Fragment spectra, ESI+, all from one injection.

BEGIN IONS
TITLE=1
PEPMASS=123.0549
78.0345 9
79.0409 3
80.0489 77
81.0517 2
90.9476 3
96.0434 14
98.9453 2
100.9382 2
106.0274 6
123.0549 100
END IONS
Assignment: [M+H]+ of C6H6N2O, probably Nicotinamide, NC(=O)c1cccnc1. Class: Pyridines and derivatives. Elutes at 554 s.
Possible structures for C6H6N2O [M+H]+ (probability): 0.89 Nicotinamide, NC(=O)c1cccnc1 | 0.11 other
Peaks: 123.0549 = precursor | 106.0274 = C6H4NO+ (loss of NH3) | 96.0434 = C5H6NO+ (loss of HCN) | 80.0489 = C5H6N+ (loss of HNCO) | 78.0345 = C5H4N+ (loss of CH3NO)

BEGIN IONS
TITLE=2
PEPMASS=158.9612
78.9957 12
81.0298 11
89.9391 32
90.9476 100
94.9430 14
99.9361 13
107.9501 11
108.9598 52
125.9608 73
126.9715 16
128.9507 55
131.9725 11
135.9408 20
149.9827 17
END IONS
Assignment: Reads as inorganic or metal-containing ion. Elutes at 552 s.

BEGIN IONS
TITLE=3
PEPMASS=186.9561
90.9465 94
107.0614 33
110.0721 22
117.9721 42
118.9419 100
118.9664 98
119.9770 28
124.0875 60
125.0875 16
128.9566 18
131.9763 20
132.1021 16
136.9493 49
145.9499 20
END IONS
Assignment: Best ion formula, uncertain: C4H5Cl2O4+. This scan alone may not settle the call. Much of the strong signal is not assigned to this ion. Elutes at 542 s.

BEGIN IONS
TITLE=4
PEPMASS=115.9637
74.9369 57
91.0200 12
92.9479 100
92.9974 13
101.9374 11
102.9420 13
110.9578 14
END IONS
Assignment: Reads as inorganic or metal-containing ion. Elutes at 550 s.

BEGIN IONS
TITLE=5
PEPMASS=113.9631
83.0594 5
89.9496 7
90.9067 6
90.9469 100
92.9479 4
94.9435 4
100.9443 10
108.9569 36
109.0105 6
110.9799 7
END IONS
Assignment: Reads as inorganic or metal-containing ion. Elutes at 554 s.

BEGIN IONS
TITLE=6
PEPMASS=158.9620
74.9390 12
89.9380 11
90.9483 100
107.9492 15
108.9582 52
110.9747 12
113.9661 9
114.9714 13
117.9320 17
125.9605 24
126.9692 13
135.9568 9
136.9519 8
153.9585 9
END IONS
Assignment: Reads as inorganic or metal-containing ion. Elutes at 547 s.

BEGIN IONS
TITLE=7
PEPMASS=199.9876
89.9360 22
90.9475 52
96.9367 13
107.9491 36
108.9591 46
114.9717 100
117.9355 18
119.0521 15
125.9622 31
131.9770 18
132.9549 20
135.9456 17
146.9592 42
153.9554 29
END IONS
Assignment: Reads as inorganic or metal-containing ion. Elutes at 553 s.

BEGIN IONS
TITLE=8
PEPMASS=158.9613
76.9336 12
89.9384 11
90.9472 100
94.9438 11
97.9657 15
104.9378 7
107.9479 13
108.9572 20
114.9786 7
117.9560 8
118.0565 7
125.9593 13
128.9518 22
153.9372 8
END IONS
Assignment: Reads as inorganic or metal-containing ion. This scan alone may not settle the call. Elutes at 551 s.

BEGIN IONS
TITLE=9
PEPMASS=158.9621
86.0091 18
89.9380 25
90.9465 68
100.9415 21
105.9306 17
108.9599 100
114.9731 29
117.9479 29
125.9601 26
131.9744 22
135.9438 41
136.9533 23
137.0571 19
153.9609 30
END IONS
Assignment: Reads as inorganic or metal-containing ion. This scan alone may not settle the call. Elutes at 544 s.

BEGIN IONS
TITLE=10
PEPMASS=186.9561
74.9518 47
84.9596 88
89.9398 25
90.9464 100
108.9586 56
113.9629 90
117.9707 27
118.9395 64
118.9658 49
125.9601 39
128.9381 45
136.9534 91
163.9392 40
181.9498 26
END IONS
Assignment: Best ion formula, uncertain: C4H5Cl2O4+. This scan alone may not settle the call. Much of the strong signal is not assigned to this ion. Elutes at 555 s.

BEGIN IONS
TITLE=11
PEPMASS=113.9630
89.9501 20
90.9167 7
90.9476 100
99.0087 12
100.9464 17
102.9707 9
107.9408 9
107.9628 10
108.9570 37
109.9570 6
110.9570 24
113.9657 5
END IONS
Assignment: Probably not a sample metabolite as such: iron adduct ion, FeC2H4NO+. This scan alone may not settle the call. Elutes at 555 s.

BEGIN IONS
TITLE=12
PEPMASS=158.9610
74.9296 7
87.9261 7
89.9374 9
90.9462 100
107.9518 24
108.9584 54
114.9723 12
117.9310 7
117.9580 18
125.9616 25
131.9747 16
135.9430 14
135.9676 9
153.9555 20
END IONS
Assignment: Reads as inorganic or metal-containing ion. Elutes at 554 s.

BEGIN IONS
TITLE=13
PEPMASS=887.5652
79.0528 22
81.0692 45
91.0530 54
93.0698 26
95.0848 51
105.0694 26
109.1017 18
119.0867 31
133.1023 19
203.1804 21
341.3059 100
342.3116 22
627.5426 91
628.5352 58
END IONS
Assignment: By mass alone: 109.1017 C8H13+, 105.0694 C8H9+, 95.0848 C7H11+, 93.0698 C7H9+, 81.0692 C6H9+. Elutes at 540 s.

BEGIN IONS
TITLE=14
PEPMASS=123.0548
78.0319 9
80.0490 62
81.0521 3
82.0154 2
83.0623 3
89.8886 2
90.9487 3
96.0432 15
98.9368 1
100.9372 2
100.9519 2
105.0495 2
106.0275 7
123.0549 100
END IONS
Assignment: [M+H]+ of C6H6N2O, probably Nicotinamide, NC(=O)c1cccnc1. Class: Pyridines and derivatives. This scan alone may not settle the call. Elutes at 551 s.
Possible structures for C6H6N2O [M+H]+ (probability): 0.89 Nicotinamide, NC(=O)c1cccnc1 | 0.11 other
Peaks: 123.0549 = precursor | 106.0275 = C6H4NO+ (loss of NH3) | 96.0432 = C5H6NO+ (loss of HCN) | 80.0490 = C5H6N+ (loss of HNCO)

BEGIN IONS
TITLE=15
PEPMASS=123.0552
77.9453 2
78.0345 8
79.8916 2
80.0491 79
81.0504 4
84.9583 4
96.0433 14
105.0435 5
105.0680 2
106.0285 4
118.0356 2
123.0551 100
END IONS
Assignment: [M+H]+ of C6H6N2O, probably Nicotinamide, NC(=O)c1cccnc1. Class: Pyridines and derivatives. Elutes at 547 s.
Possible structures for C6H6N2O [M+H]+ (probability): 0.89 Nicotinamide, NC(=O)c1cccnc1 | 0.11 other
Peaks: 123.0551 = precursor | 106.0285 = C6H4NO+ (loss of NH3) | 105.0435 = C6H5N2+ (loss of H2O) | 96.0433 = C5H6NO+ (loss of HCN) | 80.0491 = C5H6N+ (loss of HNCO) | 78.0345 = C5H4N+ (loss of CH3NO)

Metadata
Organism: Mus musculus
Acquired on: maXis
Material: heart tissue
Health: uninfected control
Dataset: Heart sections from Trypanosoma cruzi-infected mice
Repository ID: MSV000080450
